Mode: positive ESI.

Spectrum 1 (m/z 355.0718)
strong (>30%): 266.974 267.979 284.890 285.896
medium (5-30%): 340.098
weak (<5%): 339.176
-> Reads as inorganic or metal-containing ion. It comes off at 3.2 min.

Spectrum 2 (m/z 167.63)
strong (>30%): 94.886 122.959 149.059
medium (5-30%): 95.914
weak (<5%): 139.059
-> Reads as inorganic or metal-containing ion. It comes off at 4.8 min.

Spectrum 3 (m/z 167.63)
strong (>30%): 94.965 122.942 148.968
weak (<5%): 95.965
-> Reads as inorganic or metal-containing ion. It comes off at 6.9 min.

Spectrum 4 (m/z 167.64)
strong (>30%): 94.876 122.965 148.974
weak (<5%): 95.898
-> Reads as inorganic or metal-containing ion. It comes off at 8.0 min.

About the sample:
Species: Glutamicibacter arilaitensis and Penicillium sp.
Mass spectrometer: LTQ FT
Preparation in this study: Cultures on cheese curd medium extracted with butanol:acid or methanol; LC-MS/MS on an LTQ FT instrument.
Sample metadata: extract: methanol; strain: G. arilaitensis JB182 with Penicillium sp. 12; medium: cheese curd medium; method: LTQ FT, LC-MS/MS
Project: Interkingdom Microbial Interactions from Bayley Hazen Blue Cheese
Accession: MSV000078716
